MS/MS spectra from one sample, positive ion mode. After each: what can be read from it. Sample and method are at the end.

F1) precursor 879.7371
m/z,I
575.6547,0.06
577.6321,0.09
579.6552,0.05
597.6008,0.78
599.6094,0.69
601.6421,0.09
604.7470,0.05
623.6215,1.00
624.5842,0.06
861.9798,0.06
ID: Ion formula C55H100NaO6+; adduct and structure open. A better scan would help confirm this. Retention time: 27.8 min.

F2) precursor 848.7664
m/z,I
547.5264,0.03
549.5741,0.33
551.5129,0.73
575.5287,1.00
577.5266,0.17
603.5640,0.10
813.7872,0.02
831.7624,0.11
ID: Ion formula C53H102NO6+; adduct and structure open. A better scan would help confirm this. Retention time: 27.8 min.

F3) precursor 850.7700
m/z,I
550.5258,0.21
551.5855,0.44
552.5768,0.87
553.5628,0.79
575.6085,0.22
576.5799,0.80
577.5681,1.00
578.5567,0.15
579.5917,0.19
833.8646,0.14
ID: Ion formula probably C53H102NO6+. What was isolated is the M+2 isotope of that ion. Retention time: 27.9 min.

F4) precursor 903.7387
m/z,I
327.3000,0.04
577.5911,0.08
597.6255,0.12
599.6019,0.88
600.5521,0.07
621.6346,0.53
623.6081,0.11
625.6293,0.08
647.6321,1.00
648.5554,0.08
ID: Ion formula C57H100NaO6+; adduct and structure open. A better scan would help confirm this. Retention time: 27.6 min.

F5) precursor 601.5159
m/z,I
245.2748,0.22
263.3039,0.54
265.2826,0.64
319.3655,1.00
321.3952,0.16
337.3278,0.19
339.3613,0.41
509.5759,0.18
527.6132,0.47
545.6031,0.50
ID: Ion formula probably C39H69O4+. A better scan would help confirm this. Retention time: 27.8 min.

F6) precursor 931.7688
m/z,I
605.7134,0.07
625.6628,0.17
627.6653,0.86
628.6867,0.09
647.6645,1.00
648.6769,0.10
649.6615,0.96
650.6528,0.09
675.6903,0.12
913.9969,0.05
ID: Ion formula C59H104NaO6+; adduct and structure open. A better scan would help confirm this. Retention time: 28.1 min.

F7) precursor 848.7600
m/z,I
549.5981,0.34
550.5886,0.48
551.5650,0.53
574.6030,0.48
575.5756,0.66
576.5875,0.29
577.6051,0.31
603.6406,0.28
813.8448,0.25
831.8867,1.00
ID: Ion formula probably C53H100NO6+. What was isolated is the M+2 isotope of that ion. Retention time: 27.4 min.

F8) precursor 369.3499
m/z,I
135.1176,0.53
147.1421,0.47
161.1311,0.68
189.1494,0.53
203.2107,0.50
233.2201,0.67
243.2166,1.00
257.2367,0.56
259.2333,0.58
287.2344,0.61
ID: Ion formula probably C27H45+. A better scan would help confirm this. Some main peaks are unassigned, so the spectrum may be mixed. Retention time: 27.9 min.

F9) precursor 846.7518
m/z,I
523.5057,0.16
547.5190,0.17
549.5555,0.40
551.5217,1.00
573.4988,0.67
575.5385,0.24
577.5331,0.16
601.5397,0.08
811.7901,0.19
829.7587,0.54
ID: Ion formula C53H100NO6+; adduct and structure open. A better scan would help confirm this. Retention time: 27.5 min.

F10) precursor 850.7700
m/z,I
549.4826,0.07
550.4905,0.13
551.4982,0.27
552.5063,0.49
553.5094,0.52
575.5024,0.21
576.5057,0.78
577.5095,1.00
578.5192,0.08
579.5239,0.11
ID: Ion formula probably C53H102NO6+. What was isolated is the M+2 isotope of that ion. Retention time: 27.9 min.

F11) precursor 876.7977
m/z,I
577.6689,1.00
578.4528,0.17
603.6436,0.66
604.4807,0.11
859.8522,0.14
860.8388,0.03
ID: Ion formula C55H106NO6+; adduct and structure open. A better scan would help confirm this. Retention time: 28.1 min.

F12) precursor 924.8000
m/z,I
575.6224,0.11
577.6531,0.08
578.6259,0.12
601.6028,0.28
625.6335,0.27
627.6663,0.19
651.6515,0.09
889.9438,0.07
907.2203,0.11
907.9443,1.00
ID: Ion formula probably C59H106NO6+. A better scan would help confirm this. Some main peaks are unassigned, so the spectrum may be mixed. Retention time: 27.5 min.

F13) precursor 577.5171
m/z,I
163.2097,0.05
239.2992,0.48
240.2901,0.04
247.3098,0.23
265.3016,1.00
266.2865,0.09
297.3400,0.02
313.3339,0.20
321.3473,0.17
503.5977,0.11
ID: Ion formula C37H69O4+; adduct and structure open. A better scan would help confirm this. Some main peaks are unassigned, so the spectrum may be mixed. Retention time: 28.2 min.

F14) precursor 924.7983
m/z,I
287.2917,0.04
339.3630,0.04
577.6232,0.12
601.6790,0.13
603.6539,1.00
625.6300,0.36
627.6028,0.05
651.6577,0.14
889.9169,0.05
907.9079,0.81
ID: Ion formula probably C59H106NO6+. A better scan would help confirm this. Retention time: 27.7 min.

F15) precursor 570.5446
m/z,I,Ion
95.0852,0.22,C7H11+
97.1011,0.06,C7H13+
109.1009,0.15,C8H13+
121.1010,0.11,C9H13+
123.1167,0.08,C9H15+
135.1167,0.12,C10H15+
225.2211,0.15,C15H29O+
254.2857,0.07,
272.2961,0.16,
570.5463,1.00,precursor
ID: Ion formula probably C35H72NO4+. A better scan would help confirm this. Estimated probability 0.58. Retention time: 27.7 min.

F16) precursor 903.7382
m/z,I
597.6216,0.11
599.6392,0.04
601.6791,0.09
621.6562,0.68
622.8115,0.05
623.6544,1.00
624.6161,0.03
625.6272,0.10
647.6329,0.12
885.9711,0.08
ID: Ion formula C57H100NaO6+; adduct and structure open. A better scan would help confirm this. Retention time: 27.4 min.

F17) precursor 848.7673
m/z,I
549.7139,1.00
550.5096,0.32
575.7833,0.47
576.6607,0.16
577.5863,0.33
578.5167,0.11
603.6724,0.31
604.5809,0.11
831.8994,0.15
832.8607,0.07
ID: Ion formula probably C53H102NO6+. Retention time: 27.7 min.

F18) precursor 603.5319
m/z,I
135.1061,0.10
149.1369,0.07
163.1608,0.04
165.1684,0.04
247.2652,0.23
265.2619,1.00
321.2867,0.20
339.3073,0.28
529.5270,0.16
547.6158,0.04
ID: Ion formula probably C39H71O4+. A better scan would help confirm this. Retention time: 28.2 min.

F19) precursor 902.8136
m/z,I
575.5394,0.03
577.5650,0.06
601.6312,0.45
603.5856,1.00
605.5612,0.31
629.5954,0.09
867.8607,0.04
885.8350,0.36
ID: Ion formula probably C57H108NO6+. Retention time: 28.3 min.

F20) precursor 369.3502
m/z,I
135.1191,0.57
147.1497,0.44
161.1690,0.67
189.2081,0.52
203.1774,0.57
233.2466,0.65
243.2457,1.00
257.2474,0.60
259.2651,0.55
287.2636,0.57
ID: Ion formula probably C27H45+. A better scan would help confirm this. Some main peaks are unassigned, so the spectrum may be mixed. Retention time: 28.1 min.

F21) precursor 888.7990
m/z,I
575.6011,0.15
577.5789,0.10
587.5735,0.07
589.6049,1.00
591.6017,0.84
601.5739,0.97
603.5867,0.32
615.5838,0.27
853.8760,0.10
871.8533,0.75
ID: Ion formula probably C56H106NO6+. Retention time: 28.1 min.

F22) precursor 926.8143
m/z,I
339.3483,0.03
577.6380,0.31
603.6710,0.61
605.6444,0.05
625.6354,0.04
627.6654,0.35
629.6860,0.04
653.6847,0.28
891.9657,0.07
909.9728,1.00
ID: Ion formula probably C59H108NO6+. A better scan would help confirm this. Retention time: 28.0 min.

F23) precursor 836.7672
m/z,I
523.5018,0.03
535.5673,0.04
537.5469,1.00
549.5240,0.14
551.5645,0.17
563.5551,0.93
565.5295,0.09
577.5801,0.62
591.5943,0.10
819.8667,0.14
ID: Ion formula probably C52H102NO6+. A better scan would help confirm this. Retention time: 28.0 min.

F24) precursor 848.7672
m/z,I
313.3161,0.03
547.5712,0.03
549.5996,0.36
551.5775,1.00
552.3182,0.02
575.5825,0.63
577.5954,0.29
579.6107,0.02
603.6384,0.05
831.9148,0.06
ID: Ion formula C53H102NO6+; adduct and structure open. A better scan would help confirm this. Retention time: 28.0 min.

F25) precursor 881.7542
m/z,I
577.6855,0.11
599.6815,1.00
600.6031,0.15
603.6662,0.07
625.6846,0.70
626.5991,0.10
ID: Ion formula C55H102NaO6+; adduct and structure open. A better scan would help confirm this. Retention time: 28.2 min.

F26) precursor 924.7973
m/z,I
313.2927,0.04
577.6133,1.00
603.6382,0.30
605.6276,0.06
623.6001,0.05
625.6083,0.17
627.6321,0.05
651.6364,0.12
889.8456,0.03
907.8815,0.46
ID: Ion formula probably C59H106NO6+. A better scan would help confirm this. Retention time: 27.8 min.

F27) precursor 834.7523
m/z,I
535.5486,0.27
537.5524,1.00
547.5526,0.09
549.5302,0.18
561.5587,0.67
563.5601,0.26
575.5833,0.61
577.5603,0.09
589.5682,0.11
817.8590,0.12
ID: Ion formula C52H100NO6+; adduct and structure open. A better scan would help confirm this. Retention time: 27.6 min.

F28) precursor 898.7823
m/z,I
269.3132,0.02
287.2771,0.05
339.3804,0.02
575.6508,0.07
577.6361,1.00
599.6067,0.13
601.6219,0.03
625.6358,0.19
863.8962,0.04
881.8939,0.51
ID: Ion formula probably C57H104NO6+. A better scan would help confirm this. Retention time: 27.7 min.

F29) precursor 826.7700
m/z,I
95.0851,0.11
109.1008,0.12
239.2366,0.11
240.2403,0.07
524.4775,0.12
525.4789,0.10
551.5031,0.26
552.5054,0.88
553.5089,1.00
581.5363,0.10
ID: By mass alone: 109.1008 C8H13+, 95.0851 C7H11+. Retention time: 28.3 min.

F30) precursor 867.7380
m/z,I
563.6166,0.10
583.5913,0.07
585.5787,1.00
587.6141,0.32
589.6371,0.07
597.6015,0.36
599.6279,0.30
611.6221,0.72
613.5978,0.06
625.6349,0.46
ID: Ion formula C54H100NaO6+; adduct and structure open. A better scan would help confirm this. Retention time: 28.0 min.

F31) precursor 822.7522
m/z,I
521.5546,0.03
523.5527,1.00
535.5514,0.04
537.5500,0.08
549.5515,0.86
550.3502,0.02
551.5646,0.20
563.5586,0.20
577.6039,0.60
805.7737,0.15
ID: Ion formula C51H100NO6+; adduct and structure open. A better scan would help confirm this. Retention time: 27.6 min.

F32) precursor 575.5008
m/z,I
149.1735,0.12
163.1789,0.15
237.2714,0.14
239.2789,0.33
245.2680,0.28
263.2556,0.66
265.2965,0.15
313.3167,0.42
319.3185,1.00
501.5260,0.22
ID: Ion formula probably C37H67O4+. A better scan would help confirm this. Retention time: 27.8 min.

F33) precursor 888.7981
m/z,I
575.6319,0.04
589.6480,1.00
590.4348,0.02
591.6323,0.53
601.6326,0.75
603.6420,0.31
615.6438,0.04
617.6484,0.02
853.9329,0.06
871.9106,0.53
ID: Ion formula probably C56H106NO6+. Retention time: 27.9 min.

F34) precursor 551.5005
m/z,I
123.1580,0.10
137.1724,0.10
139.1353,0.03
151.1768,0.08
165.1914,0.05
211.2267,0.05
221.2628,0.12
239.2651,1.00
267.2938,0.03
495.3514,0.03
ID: Ion formula C35H67O4+; adduct and structure open. A better scan would help confirm this. Retention time: 28.2 min.

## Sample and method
Species: Homo sapiens
Mass spectrometer: LTQ Velos ETD
Study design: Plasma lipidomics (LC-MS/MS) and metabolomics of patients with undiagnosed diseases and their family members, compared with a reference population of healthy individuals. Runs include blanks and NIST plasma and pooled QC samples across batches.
Method: LC-MS/MS lipidomics, positive mode
Material: blood plasma
Dataset: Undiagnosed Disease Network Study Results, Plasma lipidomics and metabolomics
